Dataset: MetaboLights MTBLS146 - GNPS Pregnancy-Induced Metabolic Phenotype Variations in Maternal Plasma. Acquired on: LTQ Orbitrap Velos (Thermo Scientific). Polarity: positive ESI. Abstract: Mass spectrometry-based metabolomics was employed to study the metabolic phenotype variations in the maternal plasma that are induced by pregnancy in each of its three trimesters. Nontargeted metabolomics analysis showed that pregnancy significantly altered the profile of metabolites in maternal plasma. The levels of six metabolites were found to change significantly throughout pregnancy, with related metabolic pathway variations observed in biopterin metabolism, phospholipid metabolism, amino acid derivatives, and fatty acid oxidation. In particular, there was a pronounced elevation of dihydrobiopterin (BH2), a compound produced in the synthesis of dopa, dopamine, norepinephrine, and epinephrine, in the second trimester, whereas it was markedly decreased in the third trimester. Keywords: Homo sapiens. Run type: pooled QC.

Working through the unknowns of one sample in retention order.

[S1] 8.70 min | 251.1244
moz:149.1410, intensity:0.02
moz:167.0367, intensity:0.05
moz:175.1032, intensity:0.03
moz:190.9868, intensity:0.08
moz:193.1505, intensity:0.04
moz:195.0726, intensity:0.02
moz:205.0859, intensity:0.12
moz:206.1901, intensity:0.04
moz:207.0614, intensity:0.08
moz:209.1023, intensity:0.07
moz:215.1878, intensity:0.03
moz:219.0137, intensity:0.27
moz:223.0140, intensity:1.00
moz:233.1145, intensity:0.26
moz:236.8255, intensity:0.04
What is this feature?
Composition C12H20NaO4+; not identified further. Another ion of the same compound would help confirm this. Some main peaks are unassigned, so the spectrum may be mixed.

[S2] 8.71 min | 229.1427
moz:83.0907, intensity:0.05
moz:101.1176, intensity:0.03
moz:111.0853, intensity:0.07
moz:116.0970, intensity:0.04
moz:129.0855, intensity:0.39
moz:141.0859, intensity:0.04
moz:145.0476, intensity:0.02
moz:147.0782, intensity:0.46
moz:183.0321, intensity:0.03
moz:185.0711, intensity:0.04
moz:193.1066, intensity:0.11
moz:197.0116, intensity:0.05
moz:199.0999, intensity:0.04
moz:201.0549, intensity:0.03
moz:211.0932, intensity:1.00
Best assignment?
Ion formula probably C12H21O4+. A better scan would help confirm this. Some main peaks are unassigned, so the spectrum may be mixed.

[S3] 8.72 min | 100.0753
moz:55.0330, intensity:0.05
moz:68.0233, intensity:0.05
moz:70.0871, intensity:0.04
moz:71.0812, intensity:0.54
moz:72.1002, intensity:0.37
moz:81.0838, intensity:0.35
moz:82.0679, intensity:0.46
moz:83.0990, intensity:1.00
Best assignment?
Ion formula probably C5H10NO+. A better scan would help confirm this. Some main peaks are unassigned, so the spectrum may be mixed.

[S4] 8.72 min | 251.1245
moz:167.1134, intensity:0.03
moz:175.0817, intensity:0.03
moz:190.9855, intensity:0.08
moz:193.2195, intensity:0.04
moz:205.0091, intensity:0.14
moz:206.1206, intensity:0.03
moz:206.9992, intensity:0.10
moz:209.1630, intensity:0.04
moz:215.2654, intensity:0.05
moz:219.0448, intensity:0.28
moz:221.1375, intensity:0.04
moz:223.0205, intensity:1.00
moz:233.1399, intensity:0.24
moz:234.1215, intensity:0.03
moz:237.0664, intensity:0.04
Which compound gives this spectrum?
Ion formula probably C12H20NaO4+. Another ion of the same compound would help confirm this. Some main peaks are unassigned, so the spectrum may be mixed.

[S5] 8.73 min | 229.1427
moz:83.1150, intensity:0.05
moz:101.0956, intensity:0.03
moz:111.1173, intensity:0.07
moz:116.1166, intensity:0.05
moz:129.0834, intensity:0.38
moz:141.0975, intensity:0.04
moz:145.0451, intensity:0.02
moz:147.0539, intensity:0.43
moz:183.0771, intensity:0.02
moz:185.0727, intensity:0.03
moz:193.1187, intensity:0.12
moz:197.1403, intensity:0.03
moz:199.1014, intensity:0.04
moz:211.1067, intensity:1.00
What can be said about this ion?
Ion formula probably C12H21O4+. A better scan would help confirm this. Some main peaks are unassigned, so the spectrum may be mixed.

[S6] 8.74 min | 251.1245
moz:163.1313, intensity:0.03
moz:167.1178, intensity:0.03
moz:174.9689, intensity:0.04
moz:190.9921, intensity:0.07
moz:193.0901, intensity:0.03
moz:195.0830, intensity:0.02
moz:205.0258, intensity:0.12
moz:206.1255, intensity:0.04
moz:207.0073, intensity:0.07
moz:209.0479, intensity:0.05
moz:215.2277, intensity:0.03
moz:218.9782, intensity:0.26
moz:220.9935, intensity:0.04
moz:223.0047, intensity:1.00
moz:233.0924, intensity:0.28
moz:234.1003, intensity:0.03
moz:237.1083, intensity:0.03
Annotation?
Ion formula probably C12H20NaO4+. Another ion of the same compound would help confirm this. Some main peaks are unassigned, so the spectrum may be mixed.

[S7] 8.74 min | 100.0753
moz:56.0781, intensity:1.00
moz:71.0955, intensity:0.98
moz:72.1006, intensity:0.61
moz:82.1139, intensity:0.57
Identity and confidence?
Ion formula probably C5H10NO+. Some main peaks are unassigned, so the spectrum may be mixed.

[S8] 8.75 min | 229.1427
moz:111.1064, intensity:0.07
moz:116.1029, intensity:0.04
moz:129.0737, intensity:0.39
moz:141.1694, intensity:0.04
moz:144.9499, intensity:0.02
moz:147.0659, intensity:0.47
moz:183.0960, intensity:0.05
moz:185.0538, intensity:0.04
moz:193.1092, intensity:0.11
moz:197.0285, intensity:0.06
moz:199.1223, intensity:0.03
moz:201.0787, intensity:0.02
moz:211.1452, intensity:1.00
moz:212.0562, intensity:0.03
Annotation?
Composition C12H21O4+; not identified further. A better scan would help confirm this. Some main peaks are unassigned, so the spectrum may be mixed.

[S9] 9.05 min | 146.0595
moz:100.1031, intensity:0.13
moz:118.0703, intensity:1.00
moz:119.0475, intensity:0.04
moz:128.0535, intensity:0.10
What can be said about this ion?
Ion formula probably C9H8NO+. A better scan would help confirm this. Some main peaks are unassigned, so the spectrum may be mixed.

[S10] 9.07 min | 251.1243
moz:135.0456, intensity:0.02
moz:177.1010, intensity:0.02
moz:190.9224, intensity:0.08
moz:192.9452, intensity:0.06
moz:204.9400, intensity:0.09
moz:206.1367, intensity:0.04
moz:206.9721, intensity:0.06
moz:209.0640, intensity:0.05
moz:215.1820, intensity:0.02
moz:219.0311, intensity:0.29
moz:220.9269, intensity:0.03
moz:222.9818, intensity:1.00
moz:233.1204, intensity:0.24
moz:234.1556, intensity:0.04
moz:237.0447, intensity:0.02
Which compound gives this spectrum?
Composition C12H20NaO4+; not identified further. Another ion of the same compound would help confirm this. Some main peaks are unassigned, so the spectrum may be mixed.

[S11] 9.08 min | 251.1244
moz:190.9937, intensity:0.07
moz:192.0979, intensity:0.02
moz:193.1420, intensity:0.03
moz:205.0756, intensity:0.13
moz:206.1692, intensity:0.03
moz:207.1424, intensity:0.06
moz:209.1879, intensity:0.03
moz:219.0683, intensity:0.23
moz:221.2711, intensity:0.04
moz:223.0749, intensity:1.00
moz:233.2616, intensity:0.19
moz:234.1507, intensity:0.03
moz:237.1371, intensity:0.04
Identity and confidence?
Ion formula probably C12H20NaO4+. Another ion of the same compound would help confirm this. Some main peaks are unassigned, so the spectrum may be mixed.

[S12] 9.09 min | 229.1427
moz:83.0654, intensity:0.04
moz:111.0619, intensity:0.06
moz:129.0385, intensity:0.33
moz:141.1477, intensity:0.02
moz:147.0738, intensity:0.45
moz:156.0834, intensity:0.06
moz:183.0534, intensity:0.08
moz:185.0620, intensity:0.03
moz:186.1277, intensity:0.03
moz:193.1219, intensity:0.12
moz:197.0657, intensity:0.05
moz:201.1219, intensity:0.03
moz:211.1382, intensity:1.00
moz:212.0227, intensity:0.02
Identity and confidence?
Ion formula probably C12H21O4+. A better scan would help confirm this. Some main peaks are unassigned, so the spectrum may be mixed.

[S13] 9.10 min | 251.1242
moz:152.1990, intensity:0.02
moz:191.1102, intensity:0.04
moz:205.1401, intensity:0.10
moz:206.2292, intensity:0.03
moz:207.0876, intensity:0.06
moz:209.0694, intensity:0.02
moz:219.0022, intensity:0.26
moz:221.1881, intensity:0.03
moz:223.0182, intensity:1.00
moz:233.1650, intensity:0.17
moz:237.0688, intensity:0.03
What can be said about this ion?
Ion formula probably C12H20NaO4+. Another ion of the same compound would help confirm this. Some main peaks are unassigned, so the spectrum may be mixed.

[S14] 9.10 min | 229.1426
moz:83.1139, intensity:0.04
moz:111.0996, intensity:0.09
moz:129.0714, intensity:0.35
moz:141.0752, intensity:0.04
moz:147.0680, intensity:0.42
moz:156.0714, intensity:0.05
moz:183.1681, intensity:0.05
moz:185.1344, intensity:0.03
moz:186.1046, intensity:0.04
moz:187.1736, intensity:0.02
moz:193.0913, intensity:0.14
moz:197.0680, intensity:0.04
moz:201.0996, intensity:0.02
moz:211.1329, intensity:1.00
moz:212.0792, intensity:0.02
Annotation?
Ion formula probably C12H21O4+. A better scan would help confirm this. Estimated probability 0.82.
Annotated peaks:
129.0714 C10H9+
211.1329 C12H19O3+

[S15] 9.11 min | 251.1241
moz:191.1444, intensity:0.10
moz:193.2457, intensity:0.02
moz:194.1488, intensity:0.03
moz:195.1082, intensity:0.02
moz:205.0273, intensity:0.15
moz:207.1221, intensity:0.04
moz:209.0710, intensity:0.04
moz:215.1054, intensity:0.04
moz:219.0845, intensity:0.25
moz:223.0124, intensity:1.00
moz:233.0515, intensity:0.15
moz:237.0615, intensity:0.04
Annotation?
Ion formula probably C12H20NaO4+. Another ion of the same compound would help confirm this. Some main peaks are unassigned, so the spectrum may be mixed.

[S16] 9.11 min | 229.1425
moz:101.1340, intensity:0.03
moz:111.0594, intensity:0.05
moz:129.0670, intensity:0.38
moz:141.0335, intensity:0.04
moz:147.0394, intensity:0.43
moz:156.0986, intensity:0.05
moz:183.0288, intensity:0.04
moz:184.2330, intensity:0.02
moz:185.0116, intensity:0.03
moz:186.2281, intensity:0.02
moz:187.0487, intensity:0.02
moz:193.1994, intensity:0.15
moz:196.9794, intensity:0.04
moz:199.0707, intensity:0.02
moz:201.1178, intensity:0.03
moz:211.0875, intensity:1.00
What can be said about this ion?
Ion formula probably C12H21O4+. A better scan would help confirm this. Some main peaks are unassigned, so the spectrum may be mixed.

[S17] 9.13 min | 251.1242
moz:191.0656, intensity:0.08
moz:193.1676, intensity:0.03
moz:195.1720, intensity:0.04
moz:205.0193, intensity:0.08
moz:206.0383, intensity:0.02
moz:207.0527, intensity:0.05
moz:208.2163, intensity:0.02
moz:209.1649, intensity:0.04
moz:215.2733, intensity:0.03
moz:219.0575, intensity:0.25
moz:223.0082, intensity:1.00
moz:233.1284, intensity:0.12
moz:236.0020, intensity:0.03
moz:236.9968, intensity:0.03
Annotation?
Ion formula probably C12H20NaO4+. Another ion of the same compound would help confirm this. Some main peaks are unassigned, so the spectrum may be mixed.

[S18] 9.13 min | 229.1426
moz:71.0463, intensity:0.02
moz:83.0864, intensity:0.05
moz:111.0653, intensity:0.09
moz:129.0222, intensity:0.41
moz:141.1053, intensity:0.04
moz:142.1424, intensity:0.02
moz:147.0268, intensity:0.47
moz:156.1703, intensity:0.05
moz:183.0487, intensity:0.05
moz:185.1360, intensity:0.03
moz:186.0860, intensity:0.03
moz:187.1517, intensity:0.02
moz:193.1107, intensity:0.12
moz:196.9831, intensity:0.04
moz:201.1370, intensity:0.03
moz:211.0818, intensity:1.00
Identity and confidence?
Ion formula probably C12H21O4+. A better scan would help confirm this. Some main peaks are unassigned, so the spectrum may be mixed.

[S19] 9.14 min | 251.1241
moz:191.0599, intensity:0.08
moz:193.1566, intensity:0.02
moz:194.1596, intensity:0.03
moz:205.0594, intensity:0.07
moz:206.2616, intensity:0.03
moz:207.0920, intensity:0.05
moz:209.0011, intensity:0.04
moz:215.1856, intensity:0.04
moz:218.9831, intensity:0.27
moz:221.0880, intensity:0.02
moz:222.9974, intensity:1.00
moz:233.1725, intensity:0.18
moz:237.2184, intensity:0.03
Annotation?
Ion formula probably C12H20NaO4+. Another ion of the same compound would help confirm this. Some main peaks are unassigned, so the spectrum may be mixed.

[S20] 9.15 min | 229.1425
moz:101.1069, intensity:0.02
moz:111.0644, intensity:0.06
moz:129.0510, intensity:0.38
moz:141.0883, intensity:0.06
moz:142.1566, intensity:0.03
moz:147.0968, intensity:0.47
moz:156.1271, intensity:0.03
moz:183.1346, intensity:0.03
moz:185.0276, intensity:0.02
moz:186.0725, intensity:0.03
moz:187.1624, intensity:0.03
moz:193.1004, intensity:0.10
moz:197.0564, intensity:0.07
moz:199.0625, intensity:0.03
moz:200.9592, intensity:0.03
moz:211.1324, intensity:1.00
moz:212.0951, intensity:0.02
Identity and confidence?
Ion C12H21O4+, likely [M+H]+ of C12H20O4; structure open. A better scan would help confirm this. Estimated probability 0.71.
Annotated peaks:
211.1324 C12H19O3+

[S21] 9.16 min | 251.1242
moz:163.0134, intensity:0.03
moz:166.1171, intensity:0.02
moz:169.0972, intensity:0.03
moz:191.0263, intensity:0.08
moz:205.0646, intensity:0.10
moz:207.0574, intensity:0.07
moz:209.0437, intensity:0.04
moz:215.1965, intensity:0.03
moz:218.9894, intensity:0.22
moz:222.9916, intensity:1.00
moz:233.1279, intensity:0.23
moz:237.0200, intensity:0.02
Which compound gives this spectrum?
Ion formula probably C12H20NaO4+. Another ion of the same compound would help confirm this. Some main peaks are unassigned, so the spectrum may be mixed.

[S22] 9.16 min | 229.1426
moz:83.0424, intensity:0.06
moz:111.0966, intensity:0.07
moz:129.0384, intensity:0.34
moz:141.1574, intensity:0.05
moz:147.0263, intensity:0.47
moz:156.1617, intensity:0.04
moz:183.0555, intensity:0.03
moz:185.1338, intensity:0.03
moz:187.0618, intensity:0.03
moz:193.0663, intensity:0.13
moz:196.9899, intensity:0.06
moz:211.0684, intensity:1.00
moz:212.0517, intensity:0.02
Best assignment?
Ion formula probably C12H21O4+. A better scan would help confirm this. Some main peaks are unassigned, so the spectrum may be mixed.
